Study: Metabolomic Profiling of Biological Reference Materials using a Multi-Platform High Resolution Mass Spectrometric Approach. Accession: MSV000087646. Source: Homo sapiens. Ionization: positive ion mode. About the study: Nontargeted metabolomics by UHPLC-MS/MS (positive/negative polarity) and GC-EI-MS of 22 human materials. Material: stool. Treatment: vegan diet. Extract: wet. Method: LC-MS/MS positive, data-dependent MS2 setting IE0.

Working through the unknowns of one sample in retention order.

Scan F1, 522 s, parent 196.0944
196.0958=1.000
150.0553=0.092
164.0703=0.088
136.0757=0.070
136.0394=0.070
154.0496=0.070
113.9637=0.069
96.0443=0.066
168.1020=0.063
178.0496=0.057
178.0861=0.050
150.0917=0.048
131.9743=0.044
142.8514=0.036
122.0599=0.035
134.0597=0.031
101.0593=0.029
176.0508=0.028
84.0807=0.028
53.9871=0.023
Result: Best ion formula, uncertain: C8H15NNaO3+. Another ion of the same compound would help confirm this.

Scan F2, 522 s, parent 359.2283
132.1019=1.000 C6H14NO2+
341.2175=0.833 C16H29N4O4+ (loss of H2O)
183.1127=0.753 C9H15N2O2+ (loss of C7H16N2O3)
182.1287=0.585 C9H16N3O+ (loss of C7H15NO4)
200.1394=0.580 C9H18N3O2+ (loss of C7H13NO3)
86.0964=0.561 C5H12N+
210.1234=0.449 C10H16N3O2+ (loss of C6H15NO3)
118.0862=0.361 C5H12NO2+
72.0808=0.283 C4H10N+
197.1285=0.225 C10H17N2O2+ (loss of C6H14N2O3)
228.1341=0.206 C10H18N3O3+ (loss of C6H13NO2)
196.1444=0.204 C10H18N3O+ (loss of C6H13NO4)
211.1079=0.167 C10H15N2O3+ (loss of C6H16N2O2)
214.1551=0.167 C10H20N3O2+ (loss of C6H11NO3)
224.1396=0.161 C11H18N3O2+ (loss of C5H13NO3)
83.0601=0.110 C4H7N2+
101.0709=0.087 C4H9N2O+
231.1698=0.085 C11H23N2O3+ (loss of C5H8N2O2)
242.1495=0.083 C11H20N3O3+ (loss of C5H11NO2)
310.0922=0.075
225.1235=0.059 C11H17N2O3+ (loss of C5H14N2O2)
84.0444=0.058 C4H6NO+
Result: Tentatively Gln-Val-Leu, CC(C)CC(NC(=O)C(NC(=O)C(N)CCC(N)=O)C(C)C)C(=O)O or a related isomer (C16H30N4O5, [M+H]+).

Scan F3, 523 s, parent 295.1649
136.0757=1.000 C8H10NO+ (loss of C7H13NO3)
295.1651=0.733 C15H23N2O4+ precursor
86.0964=0.284 C5H12N+
96.0443=0.085 C5H6NO+ (loss of C10H17NO3)
182.0810=0.044 C9H12NO3+ (loss of C6H11NO)
277.1537=0.038
249.1592=0.038
132.1019=0.032
121.0649=0.029
116.0706=0.028
72.0808=0.023
119.0492=0.021
165.0539=0.020
Result: Likely Ile-Tyr, CCC(C)C(N)C(=O)NC(Cc1ccc(O)cc1)C(=O)O or a close isomer (C15H22N2O4, [M+H]+).
Structure candidates for C15H22N2O4 [M+H]+, most likely first: H-Leu-Tyr-OH, CC(C)CC(N)C(=O)NC(Cc1ccc(O)cc1)C(=O)O 0.30; Ile-Tyr, CCC(C)C(N)C(=O)NC(Cc1ccc(O)cc1)C(=O)O 0.06; H-Tyr-Leu-OH, CC(C)CC(NC(=O)C(N)Cc1ccc(O)cc1)C(=O)O 0.06; something else 0.58

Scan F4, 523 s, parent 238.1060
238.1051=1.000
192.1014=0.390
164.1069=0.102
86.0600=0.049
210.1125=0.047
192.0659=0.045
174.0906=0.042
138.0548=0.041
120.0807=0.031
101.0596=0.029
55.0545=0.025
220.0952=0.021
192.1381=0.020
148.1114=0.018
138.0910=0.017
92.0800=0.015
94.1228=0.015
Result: Mass differences fit CH2O2 to 192.1014, CH2O2 + H2O to 174.0906, C2H2O3 to 164.1069. Fragments with one fitting formula: 164.1069 C10H14NO+, 138.0548 C7H8NO2+, 120.0807 C8H10N+, 101.0596 C5H9O2+, 86.0600 C4H8NO+, 55.0545 C4H7+. Formula: undetermined. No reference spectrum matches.

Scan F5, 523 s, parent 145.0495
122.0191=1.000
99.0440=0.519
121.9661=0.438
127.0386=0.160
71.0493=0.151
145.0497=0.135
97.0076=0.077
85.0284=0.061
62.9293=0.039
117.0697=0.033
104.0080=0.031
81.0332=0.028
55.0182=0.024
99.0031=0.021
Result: Composition C6H9O4+; not identified further. Some main peaks are unassigned, so the spectrum may be mixed.

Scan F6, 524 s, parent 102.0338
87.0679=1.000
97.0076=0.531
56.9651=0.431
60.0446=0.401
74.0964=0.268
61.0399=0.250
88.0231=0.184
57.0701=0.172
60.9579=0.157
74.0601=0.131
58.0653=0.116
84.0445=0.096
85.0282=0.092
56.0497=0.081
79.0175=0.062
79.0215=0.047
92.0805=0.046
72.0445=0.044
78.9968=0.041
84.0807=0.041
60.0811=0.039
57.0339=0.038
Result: Best ion formula, uncertain: C7H4N+. Another ion of the same compound would help confirm this.

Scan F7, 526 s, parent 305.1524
188.0739=1.000 C8H14NO2S+ (loss of C5H11NO2)
305.1524=0.606 C13H25N2O4S+ precursor
144.1019=0.401 C7H14NO2+ (loss of C6H11NO2S)
101.0597=0.163 C5H9O2+
118.0862=0.154 C5H12NO2+ (loss of C8H13NO2S)
170.0633=0.080 C8H12NOS+ (loss of C5H13NO3)
162.0582=0.054 C6H12NO2S+ (loss of C7H13NO2)
126.0913=0.050 C7H12NO+ (loss of C6H13NO3S)
100.0756=0.034
144.0481=0.031
Result: Ion C13H25N2O4S+, likely [M+H]+ of C13H24N2O4S; structure open.

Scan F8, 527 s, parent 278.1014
232.0964=1.000 C13H14NO3+ (loss of CH2O2)
261.0755=0.528 C14H13O5+ (loss of NH3)
219.0645=0.513 C12H11O4+ (loss of C2H5NO)
278.0991=0.375 C14H16NO5+ precursor
201.0546=0.217 C12H9O3+ (loss of C2H7NO2)
215.0701=0.197 C13H11O3+ (loss of CH5NO2)
243.0650=0.120 C14H11O4+ (loss of H2O + NH3)
131.0490=0.078 C9H7O+ (loss of C5H9NO4)
172.0757=0.069 C11H10NO+ (loss of C3H6O4)
157.0644=0.060 C11H9O+ (loss of C3H7NO4)
236.1023=0.059
260.0988=0.043
232.0728=0.038
72.0811=0.033
92.0808=0.033
241.7936=0.027
90.8757=0.024
65.9898=0.024
51.9738=0.022
Result: Best ion formula, uncertain: C14H16NO5+.

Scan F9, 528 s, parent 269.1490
269.1505=1.000 C13H21N2O4+ precursor
251.1392=0.500 C13H19N2O3+ (loss of H2O)
233.1287=0.329 C13H17N2O2+ (loss of 2 H2O)
227.1394=0.147 C11H19N2O3+ (loss of C2H2O)
209.1276=0.119 C11H17N2O2+ (loss of C2H4O2)
205.1344=0.095 C12H17N2O+ (loss of CH2O2 + H2O)
215.1188=0.047 C13H15N2O+ (loss of 3 H2O)
124.0763=0.031 C7H10NO+ (loss of C6H11NO3)
233.1506=0.029
210.0531=0.028
223.1441=0.026 C12H19N2O2+ (loss of CH2O2)
92.0815=0.026
251.2008=0.025
187.1237=0.025 C12H15N2+ (loss of CH6O4)
79.1148=0.024
239.1181=0.022
122.0209=0.021
Result: Ion C13H21N2O4+, likely [M+H]+ of C13H20N2O4; structure open.

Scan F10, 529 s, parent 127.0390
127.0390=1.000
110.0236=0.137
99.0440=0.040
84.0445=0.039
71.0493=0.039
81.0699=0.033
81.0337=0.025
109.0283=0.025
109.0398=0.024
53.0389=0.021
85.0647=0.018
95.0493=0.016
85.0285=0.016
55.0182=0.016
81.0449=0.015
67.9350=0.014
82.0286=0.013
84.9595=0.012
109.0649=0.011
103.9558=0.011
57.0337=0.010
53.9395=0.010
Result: Composition C6H7O3+; not identified further.

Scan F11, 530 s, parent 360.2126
132.1019=1.000 C6H14NO2+
201.1233=0.935 C9H17N2O3+ (loss of C7H13NO3)
86.0964=0.709 C5H12N+
215.1389=0.666 C10H19N2O3+ (loss of C6H11NO3)
183.1128=0.639 C9H15N2O2+ (loss of C7H15NO4)
118.0862=0.606 C5H12NO2+
72.0808=0.475 C4H10N+
197.1284=0.374 C10H17N2O2+ (loss of C6H13NO4)
229.1181=0.294 C10H17N2O4+ (loss of C6H13NO2)
243.1338=0.238 C11H19N2O4+ (loss of C5H11NO2)
211.1078=0.225 C10H15N2O3+ (loss of C6H15NO3)
225.1230=0.144 C11H17N2O3+ (loss of C5H13NO3)
231.1703=0.111 C11H23N2O3+ (loss of C5H7NO3)
102.0548=0.110 C4H8NO2+
84.0443=0.067 C4H6NO+
342.2029=0.042 C16H28N3O5+ (loss of H2O)
208.0962=0.042
156.1022=0.027
141.0657=0.026
129.0659=0.026
296.1971=0.024
Result: Tentatively Glu-Ile-Val, CCC(C)C(NC(=O)C(N)CCC(=O)O)C(=O)NC(C(=O)O)C(C)C or a related isomer (C16H29N3O6, [M+H]+).
Structure candidates for C16H29N3O6 [M+H]+, most likely first: Glu-Ile-Val, CCC(C)C(NC(=O)C(N)CCC(=O)O)C(=O)NC(C(=O)O)C(C)C 0.34; Glu-Leu-Val, CC(C)CC(NC(=O)C(N)CCC(=O)O)C(=O)NC(C(=O)O)C(C)C 0.09; something else 0.57

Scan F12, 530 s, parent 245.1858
129.1022=1.000 C6H13N2O+ (loss of C6H12O2)
245.1859=0.920 C12H25N2O3+ precursor
84.0808=0.541 C5H10N+ (loss of C7H15NO3)
147.1129=0.474 C6H15N2O2+ (loss of C6H10O)
130.0863=0.349 C6H12NO2+ (loss of C6H13NO)
182.1541=0.152 C11H20NO+ (loss of CH5NO2)
227.1754=0.093 C12H23N2O2+ (loss of H2O)
99.0804=0.084 C6H11O+ (loss of C6H14N2O2)
228.1596=0.074 C12H22NO3+ (loss of NH3)
209.1643=0.061 C12H21N2O+ (loss of 2 H2O)
71.0856=0.056 C5H11+ (loss of C7H14N2O3)
101.1071=0.037
Result: [M+H]+ of C12H24N2O3; best candidate, uncertain: 6-amino-2-(hexanoylamino)hexanoic acid, CCCCCC(=O)NC(CCCCN)C(=O)O.
Structure candidates for C12H24N2O3 [M+H]+, most likely first: 6-amino-2-(hexanoylamino)hexanoic acid, CCCCCC(=O)NC(CCCCN)C(=O)O 0.63; 2-amino-6-(hexanoylamino)hexanoic acid, CCCCCC(=O)NCCCCC(N)C(=O)O 0.05; something else 0.32

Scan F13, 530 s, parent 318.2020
159.1128=1.000 C7H15N2O2+ (loss of C7H13NO3)
187.1077=0.360 C8H15N2O3+ (loss of C6H13NO2)
173.1284=0.256 C8H17N2O2+ (loss of C6H11NO3)
72.0808=0.104 C4H10N+
86.0964=0.081 C5H12N+
201.1228=0.069 C9H17N2O3+ (loss of C5H11NO2)
132.1020=0.065 C6H14NO2+ (loss of C8H14N2O3)
60.0445=0.040 C2H6NO+
194.1050=0.036
87.0553=0.036
231.1697=0.029
102.0913=0.027
114.0912=0.023
Result: Ion C14H28N3O5+, likely [M+H]+ of C14H27N3O5; structure open.
Structure candidates for C14H27N3O5 [M+H]+, most likely first: Ser-Val-Leu, CC(C)CC(NC(=O)C(NC(=O)C(N)CO)C(C)C)C(=O)O 0.25; Ser-Val-Ile, CCC(C)C(NC(=O)C(NC(=O)C(N)CO)C(C)C)C(=O)O 0.12; something else 0.63

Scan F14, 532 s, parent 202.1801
62.0603=1.000 C2H8NO+ (loss of C9H16O)
202.1801=0.792 C11H24NO2+ precursor
184.0756=0.235
123.1166=0.188 C9H15+ (loss of C2H9NO2)
146.1176=0.101 C7H16NO2+ (loss of C4H8)
57.0702=0.091 C4H9+ (loss of C7H15NO2)
102.0914=0.071 C5H12NO+ (loss of C6H12O)
156.0476=0.052
81.0701=0.049 C6H9+ (loss of C5H15NO2)
85.0648=0.047 C5H9O+ (loss of C6H15NO)
67.0544=0.038
156.0812=0.035
184.0978=0.027
Result: Likely 4-Hydroxy-1-(2-hydroxyethyl)-2,2,6,6-tetramethylpiperidine, CC1(C)CC(O)CC(C)(C)N1CCO (C11H23NO2, [M+H]+).
Structure candidates for C11H23NO2 [M+H]+, most likely first: 4-Hydroxy-1-(2-hydroxyethyl)-2,2,6,6-tetramethylpiperidine, CC1(C)CC(O)CC(C)(C)N1CCO 0.84; something else 0.16

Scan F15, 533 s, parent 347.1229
347.1233=1.000 C17H19N2O6+ precursor
287.1024=0.173 C15H15N2O4+ (loss of C2H4O2)
301.1166=0.136
268.0964=0.075 C16H14NO3+ (loss of CH5NO3)
269.0919=0.073 C15H13N2O3+ (loss of C2H6O3)
182.0809=0.072 C9H12NO3+ (loss of C8H7NO3)
286.1075=0.070 C16H16NO4+ (loss of CH3NO2)
166.0497=0.070 C8H8NO3+ (loss of C9H11NO3)
329.1125=0.069 C17H17N2O5+ (loss of H2O)
226.0862=0.060 C14H12NO2+ (loss of C3H7NO4)
311.1023=0.060 C17H15N2O4+ (loss of 2 H2O)
319.1284=0.055 C16H19N2O5+ (loss of CO)
241.0969=0.046 C14H13N2O2+ (loss of C3H6O4)
283.1074=0.035 C16H15N2O3+ (loss of CH2O2 + H2O)
138.0550=0.032 C7H8NO2+
164.0704=0.028 C9H10NO2+ (loss of C8H9NO4)
267.1128=0.028 C16H15N2O2+ (loss of CH4O4)
256.0965=0.024 C15H14NO3+ (loss of C2H5NO3)
284.0918=0.020 C16H14NO4+ (loss of CH5NO2)
301.1441=0.019
240.1022=0.018 C15H14NO2+ (loss of C2H5NO4)
258.1134=0.017
Result: Ion C17H19N2O6+, likely [M+H]+ of C17H18N2O6; structure open.

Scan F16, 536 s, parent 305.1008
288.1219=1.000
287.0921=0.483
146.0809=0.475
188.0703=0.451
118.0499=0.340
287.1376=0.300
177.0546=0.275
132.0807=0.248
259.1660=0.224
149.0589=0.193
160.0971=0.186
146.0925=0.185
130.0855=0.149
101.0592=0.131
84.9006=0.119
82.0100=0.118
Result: Fragments with one fitting formula: 160.0971 C7H14NO3+, 146.0925 C5H12N3O2+, 146.0809 C6H12NO3+, 132.0807 C9H10N+, 118.0499 C4H8NO3+. Formula: undetermined. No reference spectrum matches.

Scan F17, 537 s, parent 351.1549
170.0811=1.000 C8H12NO3+ (loss of C9H11NO3)
182.0813=0.810 C9H12NO3+ (loss of C8H11NO3)
168.0654=0.153 C8H10NO3+ (loss of C9H13NO3)
185.0712=0.101 C11H9N2O+ (loss of C6H14O5)
231.0762=0.068 C12H11N2O3+ (loss of C5H12O3)
305.1493=0.067 C16H21N2O4+ (loss of CH2O2)
232.0592=0.049
184.0969=0.047 C9H14NO3+ (loss of C8H9NO3)
116.0709=0.044 C5H10NO2+
152.0711=0.040 C8H10NO2+ (loss of C9H13NO4)
333.1409=0.035
203.0818=0.032
70.0652=0.030
287.1391=0.030
110.0601=0.029
124.0754=0.026
208.1169=0.021
180.1015=0.021
Result: Best ion formula, uncertain: C17H23N2O6+. This scan alone may not settle the call.

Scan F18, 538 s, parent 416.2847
133.0858=1.000 C6H13O3+
89.0596=0.968 C4H9O2+
371.2269=0.650 C16H35O9+ (loss of C2H7N)
177.1120=0.395 C8H17O4+
416.2846=0.184 C18H42NO9+ precursor
283.1747=0.063 C12H27O7+ (loss of C6H15NO2)
221.1380=0.062 C10H21O5+ (loss of C8H21NO4)
327.2009=0.056 C14H31O8+ (loss of C4H11NO)
239.1486=0.030
87.0440=0.030
107.0702=0.024
131.0702=0.022
Result: Ion C18H42NO9+, likely [M+NH4]+ of C18H38O9; structure open. Class: Organooxygen compounds.
Structure candidates for C18H38O9 [M+NH4]+, most likely first: 3,6,9,12,15,18,21,24-octaoxahexacosan-1-ol, CCOCCOCCOCCOCCOCCOCCOCCOCCO 0.41; something else 0.59

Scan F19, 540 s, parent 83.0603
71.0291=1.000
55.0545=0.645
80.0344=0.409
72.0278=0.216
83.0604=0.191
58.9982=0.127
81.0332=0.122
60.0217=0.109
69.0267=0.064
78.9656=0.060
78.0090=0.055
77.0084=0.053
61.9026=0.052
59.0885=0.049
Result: Ion C4H7N2+, likely [M+H]+ of C4H6N2; structure open. Some main peaks are unassigned, so the spectrum may be mixed.

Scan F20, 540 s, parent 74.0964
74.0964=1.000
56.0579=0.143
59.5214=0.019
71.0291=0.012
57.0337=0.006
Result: Composition C4H12N+; not identified further.

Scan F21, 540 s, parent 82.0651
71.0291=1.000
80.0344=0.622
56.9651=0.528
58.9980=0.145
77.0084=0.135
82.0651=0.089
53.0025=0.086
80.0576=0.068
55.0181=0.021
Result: Composition C5H8N+; not identified further. Another ion of the same compound would help confirm this. Some main peaks are unassigned, so the spectrum may be mixed.

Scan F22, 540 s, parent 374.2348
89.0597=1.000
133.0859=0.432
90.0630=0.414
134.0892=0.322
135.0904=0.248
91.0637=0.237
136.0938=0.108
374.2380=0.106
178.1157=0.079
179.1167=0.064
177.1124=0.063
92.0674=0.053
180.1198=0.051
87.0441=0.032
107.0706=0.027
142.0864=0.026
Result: Fragments with one fitting formula: 133.0859 C6H13O3+, 89.0597 C4H9O2+. Formula: undetermined. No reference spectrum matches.
